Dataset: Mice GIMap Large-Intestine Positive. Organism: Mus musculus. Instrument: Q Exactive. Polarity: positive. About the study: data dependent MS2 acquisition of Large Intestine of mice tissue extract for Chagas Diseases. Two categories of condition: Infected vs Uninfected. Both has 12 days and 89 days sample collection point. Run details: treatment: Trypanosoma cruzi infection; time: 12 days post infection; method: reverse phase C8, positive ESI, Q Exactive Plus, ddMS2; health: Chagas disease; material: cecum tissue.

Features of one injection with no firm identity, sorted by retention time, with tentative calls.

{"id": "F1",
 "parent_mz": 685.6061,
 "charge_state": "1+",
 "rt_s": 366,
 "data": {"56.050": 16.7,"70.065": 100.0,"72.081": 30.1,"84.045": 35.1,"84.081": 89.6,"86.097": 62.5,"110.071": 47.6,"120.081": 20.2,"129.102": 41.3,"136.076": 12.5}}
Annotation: Fragments with one fitting formula: 136.076 C8H10NO+, 129.102 C6H13N2O+, 120.081 C8H10N+, 110.071 C5H8N3+, 86.097 C5H12N+, 84.081 C5H10N+, 84.045 C4H6NO+, 72.081 C4H10N+, 70.065 C4H8N+, 56.050 C3H6N+. Possible markers: 120.081 (phenylalanine immonium), 110.071 (histidine immonium), 86.097 (leucine or isoleucine immonium).

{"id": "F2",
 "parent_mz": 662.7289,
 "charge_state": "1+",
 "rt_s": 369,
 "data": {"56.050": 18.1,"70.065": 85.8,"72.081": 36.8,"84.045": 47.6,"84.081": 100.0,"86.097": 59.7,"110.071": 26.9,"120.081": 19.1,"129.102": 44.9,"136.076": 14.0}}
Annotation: Fragments with one fitting formula: 136.076 C8H10NO+, 129.102 C6H13N2O+, 120.081 C8H10N+, 110.071 C5H8N3+, 86.097 C5H12N+, 84.081 C5H10N+, 84.045 C4H6NO+, 72.081 C4H10N+, 70.065 C4H8N+, 56.050 C3H6N+. Possible markers: 120.081 (phenylalanine immonium), 110.071 (histidine immonium), 86.097 (leucine or isoleucine immonium). Candidate ion formulas, none certain: C44H92N3+ (67% of fragment height).

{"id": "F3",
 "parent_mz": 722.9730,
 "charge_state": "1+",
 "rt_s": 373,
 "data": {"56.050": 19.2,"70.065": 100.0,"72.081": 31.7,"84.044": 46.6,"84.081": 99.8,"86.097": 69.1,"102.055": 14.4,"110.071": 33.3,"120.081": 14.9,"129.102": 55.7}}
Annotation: Fragments with one fitting formula: 129.102 C6H13N2O+, 120.081 C8H10N+, 110.071 C5H8N3+, 102.055 C4H8NO2+, 86.097 C5H12N+, 84.081 C5H10N+, 84.044 C4H6NO+, 72.081 C4H10N+, 70.065 C4H8N+, 56.050 C3H6N+. Possible markers: 110.071 (histidine immonium), 86.097 (leucine or isoleucine immonium), 84.081 (lysine or pipecolate immonium).

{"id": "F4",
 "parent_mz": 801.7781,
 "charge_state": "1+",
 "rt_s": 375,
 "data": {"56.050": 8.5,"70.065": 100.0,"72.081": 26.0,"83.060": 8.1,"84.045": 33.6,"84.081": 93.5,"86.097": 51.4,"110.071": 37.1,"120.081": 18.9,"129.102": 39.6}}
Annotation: Fragments with one fitting formula: 129.102 C6H13N2O+, 120.081 C8H10N+, 110.071 C5H8N3+, 86.097 C5H12N+, 84.081 C5H10N+, 84.045 C4H6NO+, 83.060 C4H7N2+, 72.081 C4H10N+, 70.065 C4H8N+, 56.050 C3H6N+. Possible markers: 120.081 (phenylalanine immonium), 110.071 (histidine immonium), 86.097 (leucine or isoleucine immonium).

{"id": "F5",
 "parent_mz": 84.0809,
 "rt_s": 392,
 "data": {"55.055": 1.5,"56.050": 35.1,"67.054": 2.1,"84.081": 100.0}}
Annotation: Composition C5H10N+; not identified further. This scan alone may not settle the call.
Peak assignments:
- 84.081 = C5H10N+ precursor
- 67.054 = C5H7+ (loss of NH3)
- 56.050 = C3H6N+ (loss of C2H4)
- 55.055 = C4H7+ (loss of CH3N)
